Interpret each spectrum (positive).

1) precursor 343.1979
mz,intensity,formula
86.097,31,C5H12N+
87.055,2,
98.060,3,
116.071,15,C5H10NO2+
133.061,14,C4H9N2O3+
182.129,3,
183.113,9,C9H15N2O2+
183.149,16,C10H19N2O+
195.077,2,
196.060,6,C9H10NO4+
200.139,5,C9H18N3O2+
211.109,4,
211.144,14,C11H19N2O2+
213.087,18,C9H13N2O4+
228.134,11,C10H18N3O3+
230.114,100,C9H16N3O4+
326.171,3,
343.198,23,precursor
Likely formula C15H26N4O5 ([M+H]+, ion C15H27N4O5+). Confidence 0.79. RT = 0.6 min.
Candidates for C15H26N4O5 [M+H]+, with the chance of each: Ile-Pro-Asn, CCC(C)C(N)C(=O)N1CCCC1C(=O)NC(CC(N)=O)C(=O)O (0.09); Ile-Asn-Pro, CCC(C)C(N)C(=O)NC(CC(N)=O)C(=O)N1CCCC1C(=O)O (0.04); Leu-Asn-Pro, CC(C)CC(N)C(=O)NC(CC(N)=O)C(=O)N1CCCC1C(=O)O (0.03); other (0.84)

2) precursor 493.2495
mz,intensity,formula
84.044,30,C4H6NO+
86.096,61,C5H12N+
90.055,57,C3H8NO2+
96.044,17,C5H6NO+
97.028,25,C5H5O2+
130.050,35,C5H8NO3+
147.077,84,C5H11N2O3+
162.055,25,C9H8NO2+
164.107,33,C10H14NO+
179.082,38,C9H11N2O2+
192.066,49,C10H10NO3+
197.128,52,C10H17N2O2+
199.144,15,C10H19N2O2+
207.077,17,C10H11N2O3+
209.128,24,C11H17N2O2+
213.123,74,C10H17N2O3+
219.076,21,C11H11N2O3+
220.061,35,C11H10NO4+
225.124,19,C11H17N2O3+
275.138,39,
281.149,29,C14H21N2O4+
292.165,41,
305.149,18,
314.170,30,C14H24N3O5+
320.160,30,C18H24O5+•
322.175,16,
324.155,70,C17H24O6+•
332.160,20,C17H22N3O4+
368.182,21,C17H26N3O6+
392.181,28,C19H26N3O6+
404.182,21,C20H26N3O6+
409.208,100,
421.209,18,
439.219,32,C20H31N4O7+
457.228,21,C20H33N4O8+
475.240,26,C20H35N4O9+
Best ion formula, uncertain: C20H37N4O10+. Confidence 0.51. RT = 0.7 min

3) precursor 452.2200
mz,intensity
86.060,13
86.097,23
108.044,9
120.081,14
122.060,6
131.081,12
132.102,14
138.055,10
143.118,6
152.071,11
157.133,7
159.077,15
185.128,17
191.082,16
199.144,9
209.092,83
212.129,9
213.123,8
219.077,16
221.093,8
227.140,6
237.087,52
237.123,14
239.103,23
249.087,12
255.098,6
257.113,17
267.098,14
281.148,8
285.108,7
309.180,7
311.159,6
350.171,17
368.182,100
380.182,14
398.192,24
By mass alone: 152.071 C8H10NO2+, 138.055 C7H8NO2+, 131.081 C5H11N2O2+, 120.081 C8H10N+, 86.097 C5H12N+, 86.060 C4H8NO+. Commonly read as 86.097 (leucine or isoleucine immonium), though other structures fit. Formula candidates: C22H34N3O5S+, score 0.10. RT = 0.8 min

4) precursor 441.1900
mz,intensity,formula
81.033,4,
96.044,7,C5H6NO+
107.049,7,C7H7O+
114.055,17,C5H8NO2+
116.071,35,C5H10NO2+
121.065,6,C8H9O+
136.076,22,C8H10NO+
138.055,5,C7H8NO2+
144.065,3,
147.044,8,C9H7O2+
148.076,4,
156.065,2,
160.076,3,
178.086,4,
187.075,8,C12H11O2+
194.081,4,
214.086,11,C13H12NO2+
215.140,2,
218.082,2,
220.097,3,
226.086,2,
234.112,2,
242.102,6,C11H16NO5+
244.097,4,C14H14NO3+
251.103,2,
260.091,7,C14H14NO4+
262.107,12,C14H16NO4+
279.134,23,C14H19N2O4+
280.117,43,C14H18NO5+
281.113,6,C13H17N2O5+
357.145,90,C19H21N2O5+
387.155,7,C20H23N2O6+
405.166,100,C20H25N2O7+
423.176,20,C20H27N2O8+
441.187,5,precursor
Likely formula C20H28N2O9 ([M+H]+, ion C20H29N2O9+). Confidence 0.81. RT = 0.6 min.
Candidates for C20H28N2O9 [M+H]+, with the chance of each: O=C(CNC(Cc1ccc(O)cc1)C(=O)N1CCCC1C(=O)O)C(O)C(O)C(O)CO (in silico) (0.09); O=C(O)C1CCCN1C(=O)C(Cc1ccc(O)cc1)NCC1(O)OC(CO)C(O)C1O (in silico) (0.05); other (0.86)

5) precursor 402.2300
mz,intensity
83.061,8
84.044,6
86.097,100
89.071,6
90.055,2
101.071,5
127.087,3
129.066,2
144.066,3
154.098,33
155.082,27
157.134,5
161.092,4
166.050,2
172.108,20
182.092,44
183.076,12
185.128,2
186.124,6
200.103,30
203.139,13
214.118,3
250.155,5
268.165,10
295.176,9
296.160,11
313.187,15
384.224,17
By mass alone: 89.071 C3H9N2O+, 86.097 C5H12N+, 84.044 C4H6NO+, 83.061 C4H7N2+. Commonly read as 86.097 (leucine or isoleucine immonium), though other structures fit. RT = 0.7 min

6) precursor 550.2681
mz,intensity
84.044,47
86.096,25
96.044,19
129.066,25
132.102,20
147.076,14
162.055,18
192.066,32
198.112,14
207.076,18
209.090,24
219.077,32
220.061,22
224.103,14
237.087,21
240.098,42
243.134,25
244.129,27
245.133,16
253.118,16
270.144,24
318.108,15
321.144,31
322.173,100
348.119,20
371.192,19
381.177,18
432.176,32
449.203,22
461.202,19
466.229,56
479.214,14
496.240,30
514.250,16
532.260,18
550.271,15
Losses from the precursor: H2O to 532.260. Formula candidates: C27H33FN9O3+, score 0.90; C26H40N5O6S+, score 0.09. Top candidate: [M+H]+ of C27H32FN9O3. Under C27H33FN9O3+: fragments: 532.260 C27H31FN9O2+, 514.250 C27H29FN9O+, 496.240 C27H27FN9+, 466.229 C22H28N9O3+, 461.202 C23H25N8O3+, 449.203 C22H25N8O3+, 432.176 C22H22N7O3+, 318.108 C16H12N7O+, 219.077 C11H11N2O3+, 207.076 C10H11N2O3+, 192.066 C10H10NO3+, 162.055 C9H8NO2+, 147.076 C5H11N2O3+, 132.102 C6H14NO2+, 129.066 C5H9N2O2+, 96.044 C5H6NO+, 86.096 C5H12N+, 84.044 C4H6NO+. RT = 1.0 min

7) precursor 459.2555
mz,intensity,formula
83.060,11,C4H7N2+
84.045,32,C4H6NO+
86.097,51,C5H12N+
89.071,50,C3H9N2O+
101.071,43,C4H9N2O+
116.071,80,C5H10NO2+
117.074,3,
128.082,4,
129.066,14,C5H9N2O2+
132.102,21,C6H14NO2+
155.082,4,
166.050,19,C8H8NO3+
183.076,39,C8H11N2O3+
196.144,6,C10H18N3O+
197.129,30,C10H17N2O2+
200.103,54,C8H14N3O3+
211.119,3,
217.130,3,
225.124,6,C11H17N2O3+
229.155,66,C11H21N2O3+
230.158,3,
237.085,3,
238.089,4,
239.114,5,C10H15N4O3+
240.098,14,C10H14N3O4+
242.150,100,C11H20N3O3+
243.134,68,C11H19N2O4+
257.125,3,
260.160,46,C11H22N3O4+
297.160,5,
311.135,10,C13H19N4O5+
328.162,16,C13H22N5O5+
339.172,9,
354.166,5,C16H24N3O6+
424.216,4,
441.248,4,
Likely formula C19H34N6O7 ([M+H]+, ion C19H35N6O7+). This scan alone may not settle the call. Confidence 0.88. RT = 0.9 min.
Candidates for C19H34N6O7 [M+H]+, with the chance of each: CC(C)CC(NC(=O)C(CCC(N)=O)NC(=O)C(CCC(N)=O)NC(=O)C(C)N)C(=O)O (in silico) (0.12); CCC(C)C(NC(=O)C(CCC(N)=O)NC(=O)C(CCC(N)=O)NC(=O)C(C)N)C(=O)O (in silico) (0.04); other (0.84)

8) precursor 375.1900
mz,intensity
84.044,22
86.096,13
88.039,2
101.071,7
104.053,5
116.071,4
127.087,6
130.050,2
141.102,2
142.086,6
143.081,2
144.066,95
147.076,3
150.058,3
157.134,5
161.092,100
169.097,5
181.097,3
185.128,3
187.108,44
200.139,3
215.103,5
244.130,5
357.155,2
By mass alone: 161.092 C6H13N2O3+, 144.066 C6H10NO3+, 101.071 C4H9N2O+, 86.096 C5H12N+, 84.044 C4H6NO+. Commonly read as 84.044 (glutamate or glutamine fragment), though other structures fit. Formula candidates: C20H27N2O5+, score 0.11. RT = 0.6 min

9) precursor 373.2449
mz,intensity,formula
84.044,10,C4H6NO+
86.096,93,C5H12N+
101.071,4,C4H9N2O+
130.050,55,C5H8NO3+
147.076,100,C5H11N2O3+
157.097,3,
185.092,3,
199.180,42,C11H23N2O+
227.175,11,C12H23N2O2+
260.160,13,C11H22N3O4+
[M+H]+ of C17H32N4O5; a weak lead is Ile-Ile-Gln, CCC(C)C(N)C(=O)NC(C(=O)NC(CCC(N)=O)C(=O)O)C(C)CC or something close to it. Confidence 0.52. RT = 0.7 min.
Candidates for C17H32N4O5 [M+H]+, with the chance of each: Leu-Leu-Gln, CC(C)CC(N)C(=O)NC(CC(C)C)C(=O)NC(CCC(N)=O)C(=O)O (0.12); Ile-Ile-Gln, CCC(C)C(N)C(=O)NC(C(=O)NC(CCC(N)=O)C(=O)O)C(C)CC (0.09); Leu-Ile-Gln, CCC(C)C(NC(=O)C(N)CC(C)C)C(=O)NC(CCC(N)=O)C(=O)O (0.08); Ile-Leu-Gln, CCC(C)C(N)C(=O)NC(CC(C)C)C(=O)NC(CCC(N)=O)C(=O)O (0.07); other (0.64)

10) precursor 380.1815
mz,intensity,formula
91.054,3,
98.060,2,
116.070,2,
119.049,3,
120.065,4,
136.076,47,C8H10NO+
147.044,3,
171.113,10,C8H15N2O2+
182.081,2,
199.108,14,C9H15N2O3+
217.118,100,C9H17N2O4+
233.128,22,C13H17N2O2+
261.123,18,C14H17N2O3+
279.133,20,C14H19N2O4+
293.113,4,C14H17N2O5+
362.171,7,C18H24N3O5+
380.182,24,precursor
[M+H]+ of C18H25N3O6; probably Tyr-Pro-Thr, CC(O)C(NC(=O)C1CCCN1C(=O)C(N)Cc1ccc(O)cc1)C(=O)O or a near isomer. Confidence 0.73. RT = 0.8 min.
Candidates for C18H25N3O6 [M+H]+, with the chance of each: Tyr-Pro-Thr, CC(O)C(NC(=O)C1CCCN1C(=O)C(N)Cc1ccc(O)cc1)C(=O)O (0.73); other (0.27)

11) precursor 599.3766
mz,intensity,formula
86.096,19,C5H12N+
98.060,4,C5H8NO+
116.071,13,C5H10NO2+
126.055,4,
144.065,8,C6H10NO3+
161.092,17,C6H13N2O3+
183.149,44,C10H19N2O+
187.108,11,C8H15N2O3+
211.144,68,C11H19N2O2+
213.123,100,C10H17N2O3+
257.150,2,
274.176,18,C12H24N3O4+
300.191,11,C14H26N3O4+
326.207,69,C16H28N3O4+
383.201,2,
Best ion formula, uncertain: C28H51N6O8+. Another ion of the same compound would help confirm this. Confidence 0.77. RT = 0.8 min

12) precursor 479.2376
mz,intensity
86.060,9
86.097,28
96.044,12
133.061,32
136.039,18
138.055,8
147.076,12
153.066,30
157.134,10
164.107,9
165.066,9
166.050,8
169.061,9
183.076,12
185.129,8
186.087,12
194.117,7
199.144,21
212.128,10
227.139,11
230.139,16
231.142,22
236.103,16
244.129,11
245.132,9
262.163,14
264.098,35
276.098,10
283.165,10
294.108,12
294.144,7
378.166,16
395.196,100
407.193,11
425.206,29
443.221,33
Losses from the precursor: 3 H2O to 425.206. By mass alone: 147.076 C5H11N2O3+, 86.097 C5H12N+, 86.060 C4H8NO+. Commonly read as 86.097 (leucine or isoleucine immonium), though other structures fit. RT = 0.7 min

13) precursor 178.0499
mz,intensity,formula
76.990,3,
82.012,3,
86.096,10,
91.054,6,C7H7+
95.049,13,C6H7O+
110.071,30,
119.049,24,C8H7O+
122.060,7,C7H8NO+
132.081,30,
135.031,11,C7H5NO2+•
150.055,100,C8H8NO2+
151.153,3,
166.064,3,
170.093,25,
172.953,3,
178.049,28,precursor
Likely formula C9H7NO3 ([M+H]+, ion C9H8NO3+). Confidence 0.74. RT = 0.5 min

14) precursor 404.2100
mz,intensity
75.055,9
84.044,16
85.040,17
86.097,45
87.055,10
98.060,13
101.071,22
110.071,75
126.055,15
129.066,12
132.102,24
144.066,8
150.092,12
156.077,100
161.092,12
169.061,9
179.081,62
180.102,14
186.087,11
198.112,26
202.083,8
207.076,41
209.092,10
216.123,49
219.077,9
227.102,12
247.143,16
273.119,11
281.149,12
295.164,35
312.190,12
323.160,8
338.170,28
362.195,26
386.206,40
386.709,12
By mass alone: 161.092 C6H13N2O3+, 144.066 C6H10NO3+, 129.066 C5H9N2O2+, 101.071 C4H9N2O+, 87.055 C3H7N2O+, 86.097 C5H12N+, 85.040 C3H5N2O+, 84.044 C4H6NO+, 75.055 C2H7N2O+. Commonly read as 86.097 (leucine or isoleucine immonium), 84.044 (glutamate or glutamine fragment), though other structures fit. RT = 0.8 min

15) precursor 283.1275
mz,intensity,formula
84.045,9,C4H6NO+
85.028,4,C4H5O2+
86.097,5,C5H12N+
96.045,2,
101.071,5,C4H9N2O+
107.049,2,
110.071,7,
113.071,3,
119.049,3,
120.081,8,C8H10N+
121.084,5,
123.044,6,C7H7O2+
136.076,53,C8H10NO+
147.044,4,
165.055,49,C9H9O3+
170.093,12,
174.091,2,
175.119,6,
182.081,100,C9H12NO3+
192.102,2,
219.113,4,
237.123,27,C12H17N2O3+
265.120,17,C13H17N2O4+
283.128,57,precursor
[M+H]+ of C13H18N2O5; a weak lead is Thr-Tyr, CC(O)C(N)C(=O)NC(Cc1ccc(O)cc1)C(=O)O or something close to it. Class: Carboxylic acids and derivatives. Confidence 0.67. RT = 0.5 min.
Candidates for C13H18N2O5 [M+H]+, with the chance of each: Thr-Tyr, CC(O)C(N)C(=O)NC(Cc1ccc(O)cc1)C(=O)O (0.67); other (0.33)

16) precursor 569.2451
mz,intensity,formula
84.044,7,C4H6NO+
97.028,16,C5H5O2+
136.076,34,C8H10NO+
144.066,10,C6H10NO3+
162.055,8,C9H8NO2+
164.071,10,C9H10NO2+
165.055,28,C9H9O3+
179.082,7,C9H11N2O2+
180.114,6,C9H14N3O+
181.097,38,C9H13N2O2+
182.081,100,C9H12NO3+
192.066,49,C10H10NO3+
208.108,10,C10H14N3O2+
209.092,41,C10H13N2O3+
210.076,9,C10H12NO4+
220.061,19,C11H10NO4+
228.087,10,C10H14NO5+
277.118,7,C14H17N2O4+
279.134,28,C14H19N2O4+
289.118,14,C15H17N2O4+
291.133,12,C15H19N2O4+
317.114,7,C16H17N2O5+
357.144,9,C19H21N2O5+
389.182,7,C19H25N4O5+
390.166,32,C19H24N3O6+
405.166,19,C20H25N2O7+
455.193,9,
468.176,22,C24H26N3O7+
485.202,20,
486.186,8,C24H28N3O8+
498.186,24,C25H28N3O8+
515.213,11,C25H31N4O8+
516.198,17,C25H30N3O9+
533.224,67,C25H33N4O9+
551.235,30,C25H35N4O10+
569.245,9,precursor
Likely formula C25H36N4O11 ([M+H]+, ion C25H37N4O11+). Confidence 0.83. RT = 0.7 min.
Candidates for C25H36N4O11 [M+H]+, with the chance of each: NC(=O)CCC(NCC(=O)C(O)C(O)C(O)CO)C(=O)N1CCCC1C(=O)NC(Cc1ccc(O)cc1)C(=O)O (in silico) (0.11); other (0.89)

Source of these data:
Organism: Zea mays
Mass spectrometer: Q-Exactive
Preparation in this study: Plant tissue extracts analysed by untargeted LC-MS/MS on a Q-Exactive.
Time: time point T4
Treatment: uninoculated control
Material: seed
Study: Corn Time Laps II
